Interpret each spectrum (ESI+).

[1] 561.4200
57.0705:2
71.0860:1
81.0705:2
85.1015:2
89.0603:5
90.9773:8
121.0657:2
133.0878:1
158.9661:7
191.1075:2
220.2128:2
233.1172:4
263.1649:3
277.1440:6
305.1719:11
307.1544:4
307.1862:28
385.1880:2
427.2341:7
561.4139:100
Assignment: Small ions: 121.0657 C8H9O+, 89.0603 C4H9O2+, 85.1015 C6H13+, 81.0705 C6H9+, 57.0705 C4H9+. Observed at 5.9 min.

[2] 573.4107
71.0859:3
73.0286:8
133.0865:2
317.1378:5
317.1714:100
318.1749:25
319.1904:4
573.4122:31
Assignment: Likely formula C33H58O6 ([M+Na]+, ion C33H58NaO6+). Observed at 6.0 min.
Assigned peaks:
573.4122 C33H58NaO6+ (precursor)
317.1714 C17H26NaO4+
317.1378 C16H22NaO5+
73.0286 C3H5O2+

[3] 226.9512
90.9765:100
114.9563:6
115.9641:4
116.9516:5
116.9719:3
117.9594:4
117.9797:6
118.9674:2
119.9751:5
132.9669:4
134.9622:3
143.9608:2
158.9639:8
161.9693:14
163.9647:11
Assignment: Likely inorganic or metal-containing ion. Observed at 6.0 min.

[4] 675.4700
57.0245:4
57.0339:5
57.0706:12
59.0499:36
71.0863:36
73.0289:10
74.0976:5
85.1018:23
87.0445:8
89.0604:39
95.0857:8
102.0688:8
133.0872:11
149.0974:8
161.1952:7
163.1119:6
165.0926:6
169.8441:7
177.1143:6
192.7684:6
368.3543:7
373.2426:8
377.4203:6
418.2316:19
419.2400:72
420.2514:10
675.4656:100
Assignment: Small ions: 95.0857 C7H11+, 89.0604 C4H9O2+, 87.0445 C4H7O2+, 85.1018 C6H13+, 74.0976 C4H12N+, 73.0289 C3H5O2+, 71.0863 C5H11+, 59.0499 C3H7O+, 57.0706 C4H9+, 57.0339 C3H5O+. Observed at 5.9 min.

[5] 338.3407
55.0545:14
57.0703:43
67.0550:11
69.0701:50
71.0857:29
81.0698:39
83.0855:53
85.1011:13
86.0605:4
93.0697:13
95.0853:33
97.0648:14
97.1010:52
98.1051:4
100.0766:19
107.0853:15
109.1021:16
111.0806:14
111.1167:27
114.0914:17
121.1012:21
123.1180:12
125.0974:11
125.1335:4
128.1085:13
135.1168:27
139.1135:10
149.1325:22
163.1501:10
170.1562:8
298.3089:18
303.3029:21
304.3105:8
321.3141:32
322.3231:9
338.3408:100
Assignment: Likely formula C22H43NO ([M+H]+, ion C22H44NO+). Class: Fatty Acyls. Observed at 6.0 min.
Assigned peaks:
338.3408 C22H44NO+ (precursor)
321.3141 C22H41O+ (loss of NH3)
303.3029 C22H39+ (loss of H2O + NH3)
298.3089 C19H40NO+ (loss of C3H4)
149.1325 C11H17+
135.1168 C10H15+
125.1335 C9H17+
123.1180 C9H15+
114.0914 C6H12NO+
111.1167 C8H15+
111.0806 C7H11O+
109.1021 C8H13+
107.0853 C8H11+
100.0766 C5H10NO+
97.1010 C7H13+
97.0648 C6H9O+
95.0853 C7H11+
93.0697 C7H9+
86.0605 C4H8NO+
85.1011 C6H13+
83.0855 C6H11+
81.0698 C6H9+
71.0857 C5H11+
69.0701 C5H9+
67.0550 C5H7+
57.0703 C4H9+
55.0545 C4H7+

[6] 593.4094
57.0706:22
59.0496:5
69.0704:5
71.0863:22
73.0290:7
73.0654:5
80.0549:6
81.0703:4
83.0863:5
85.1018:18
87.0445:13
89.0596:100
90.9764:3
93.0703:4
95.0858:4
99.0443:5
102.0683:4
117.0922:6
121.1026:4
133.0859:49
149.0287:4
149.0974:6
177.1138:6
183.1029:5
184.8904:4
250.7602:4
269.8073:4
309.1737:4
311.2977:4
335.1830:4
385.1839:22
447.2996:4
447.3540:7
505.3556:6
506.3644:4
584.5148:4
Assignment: Small ions: 117.0922 C6H13O2+, 89.0596 C4H9O2+, 87.0445 C4H7O2+, 85.1018 C6H13+, 73.0290 C3H5O2+, 71.0863 C5H11+, 57.0706 C4H9+. Observed at 5.9 min.

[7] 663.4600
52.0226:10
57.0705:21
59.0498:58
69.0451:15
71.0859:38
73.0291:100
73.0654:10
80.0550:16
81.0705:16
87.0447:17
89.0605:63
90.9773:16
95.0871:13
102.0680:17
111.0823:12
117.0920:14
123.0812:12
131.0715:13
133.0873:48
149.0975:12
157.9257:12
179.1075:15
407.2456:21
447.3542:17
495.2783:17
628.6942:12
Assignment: Small ions: 117.0920 C6H13O2+, 89.0605 C4H9O2+, 87.0447 C4H7O2+, 81.0705 C6H9+, 73.0291 C3H5O2+, 71.0859 C5H11+, 69.0451 C3H5N2+, 59.0498 C3H7O+, 57.0705 C4H9+. Observed at 5.9 min.

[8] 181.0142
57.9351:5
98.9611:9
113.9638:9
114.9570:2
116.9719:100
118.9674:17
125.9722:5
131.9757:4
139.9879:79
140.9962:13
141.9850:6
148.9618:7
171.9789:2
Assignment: Likely inorganic or metal-containing ion. Observed at 6.0 min.

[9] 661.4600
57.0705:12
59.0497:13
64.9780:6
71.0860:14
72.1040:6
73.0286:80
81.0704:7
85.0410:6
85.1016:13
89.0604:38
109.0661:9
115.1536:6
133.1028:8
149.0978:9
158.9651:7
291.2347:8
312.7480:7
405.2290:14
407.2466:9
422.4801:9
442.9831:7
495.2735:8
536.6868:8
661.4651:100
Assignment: Small ions: 109.0661 C7H9O+, 89.0604 C4H9O2+, 85.1016 C6H13+, 85.0410 C3H5N2O+, 81.0704 C6H9+, 73.0286 C3H5O2+, 71.0860 C5H11+, 59.0497 C3H7O+, 57.0705 C4H9+. Observed at 6.0 min.

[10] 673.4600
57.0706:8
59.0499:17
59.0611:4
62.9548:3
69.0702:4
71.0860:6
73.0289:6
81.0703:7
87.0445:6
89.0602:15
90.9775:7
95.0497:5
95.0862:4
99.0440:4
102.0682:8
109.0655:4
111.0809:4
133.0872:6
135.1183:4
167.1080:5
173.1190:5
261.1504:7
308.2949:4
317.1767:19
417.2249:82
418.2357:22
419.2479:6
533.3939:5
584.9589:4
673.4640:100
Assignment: Small ions: 95.0862 C7H11+, 89.0602 C4H9O2+, 87.0445 C4H7O2+, 81.0703 C6H9+, 73.0289 C3H5O2+, 71.0860 C5H11+, 59.0611 C2H7N2+, 59.0499 C3H7O+, 57.0706 C4H9+. Observed at 6.0 min.

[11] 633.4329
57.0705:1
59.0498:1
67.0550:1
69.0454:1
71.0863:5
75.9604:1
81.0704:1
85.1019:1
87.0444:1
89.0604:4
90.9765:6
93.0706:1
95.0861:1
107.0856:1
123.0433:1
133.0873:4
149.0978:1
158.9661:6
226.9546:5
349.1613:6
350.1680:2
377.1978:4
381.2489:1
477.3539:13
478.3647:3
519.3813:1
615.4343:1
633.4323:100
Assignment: Ion formula probably C35H62NaO8+. Another ion of the same compound would help confirm this. Observed at 5.9 min.
Assigned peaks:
633.4323 C35H62NaO8+ (precursor)
381.2489 C18H37O8+
349.1613 C17H26NaO6+
123.0433 C7H7O2+
107.0856 C8H11+
95.0861 C7H11+
93.0706 C7H9+
87.0444 C4H7O2+
85.1019 C6H13+
81.0704 C6H9+
71.0863 C5H11+
67.0550 C5H7+
59.0498 C3H7O+
57.0705 C4H9+

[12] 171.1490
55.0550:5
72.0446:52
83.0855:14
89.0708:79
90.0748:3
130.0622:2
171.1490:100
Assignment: Likely formula C9H18N2O ([M+H]+, ion C9H19N2O+). Observed at 6.0 min.
Assigned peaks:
171.1490 C9H19N2O+ (precursor)
89.0708 C3H9N2O+ (loss of C6H10)
83.0855 C6H11+ (loss of C3H8N2O)
72.0446 C3H6NO+ (loss of C6H13N)
55.0550 C4H7+
Candidates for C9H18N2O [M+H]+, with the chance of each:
3-Cyclohexyl-1,1-dimethylurea, CN(C)C(=O)NC1CCCCC1 0.28
something else 0.72

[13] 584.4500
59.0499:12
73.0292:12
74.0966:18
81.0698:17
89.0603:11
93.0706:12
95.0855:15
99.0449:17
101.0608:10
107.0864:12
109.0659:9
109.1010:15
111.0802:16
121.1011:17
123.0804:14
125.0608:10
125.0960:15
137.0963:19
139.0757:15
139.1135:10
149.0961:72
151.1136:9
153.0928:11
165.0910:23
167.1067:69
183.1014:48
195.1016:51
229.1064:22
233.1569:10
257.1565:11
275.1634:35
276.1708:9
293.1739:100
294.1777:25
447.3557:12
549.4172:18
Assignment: Ion formula probably C33H62NO7+. Observed at 6.0 min.
Assigned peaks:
549.4172 C33H57O6+ (loss of H2O + NH3)
293.1739 C17H25O4+
275.1634 C17H23O3+
229.1064 C11H17O5+
195.1016 C11H15O3+
183.1014 C10H15O3+
167.1067 C10H15O2+
165.0910 C10H13O2+
149.0961 C10H13O+
139.0757 C8H11O2+
137.0963 C9H13O+
125.0608 C7H9O2+
111.0802 C7H11O+
109.1010 C8H13+
109.0659 C7H9O+
107.0864 C8H11+
101.0608 C5H9O2+
99.0449 C5H7O2+
95.0855 C7H11+
93.0706 C7H9+
81.0698 C6H9+
74.0966 C4H12N+
73.0292 C3H5O2+
59.0499 C3H7O+

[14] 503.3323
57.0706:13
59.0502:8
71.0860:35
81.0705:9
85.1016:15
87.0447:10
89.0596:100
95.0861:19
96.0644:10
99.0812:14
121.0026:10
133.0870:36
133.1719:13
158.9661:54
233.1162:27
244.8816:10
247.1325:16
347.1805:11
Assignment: Ion formula probably C28H48NaO6+. Another ion of the same compound would help confirm this. Observed at 5.9 min.
Assigned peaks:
347.1805 C18H28NaO5+
99.0812 C6H11O+
95.0861 C7H11+
87.0447 C4H7O2+
85.1016 C6H13+
81.0705 C6H9+
71.0860 C5H11+
59.0502 C3H7O+
57.0706 C4H9+

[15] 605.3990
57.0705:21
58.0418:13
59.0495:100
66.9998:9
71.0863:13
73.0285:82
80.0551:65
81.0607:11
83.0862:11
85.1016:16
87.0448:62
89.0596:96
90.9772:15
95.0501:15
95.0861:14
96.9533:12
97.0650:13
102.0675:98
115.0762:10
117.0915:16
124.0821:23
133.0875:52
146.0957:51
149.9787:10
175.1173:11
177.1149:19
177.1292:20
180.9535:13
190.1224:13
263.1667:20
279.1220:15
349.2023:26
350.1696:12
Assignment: Small ions: 115.0762 C6H11O2+, 95.0861 C7H11+, 95.0501 C6H7O+, 89.0596 C4H9O2+, 87.0448 C4H7O2+, 85.1016 C6H13+, 83.0862 C6H11+, 73.0285 C3H5O2+, 71.0863 C5H11+, 59.0495 C3H7O+, 57.0705 C4H9+. Observed at 5.9 min.

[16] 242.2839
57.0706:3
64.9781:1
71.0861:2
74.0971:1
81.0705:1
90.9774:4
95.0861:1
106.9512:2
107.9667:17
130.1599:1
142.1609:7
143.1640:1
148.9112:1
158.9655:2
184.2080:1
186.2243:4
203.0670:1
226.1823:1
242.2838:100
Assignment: The ion is C16H36N+. Observed at 6.0 min.

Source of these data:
Organism: Homo sapiens
Acquired on: Q Exactive
Preparation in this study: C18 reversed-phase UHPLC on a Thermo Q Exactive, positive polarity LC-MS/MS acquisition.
Material: feces
Method: C18 RP-UHPLC, positive mode, Q Exactive
Dataset: ONR HumanStudy
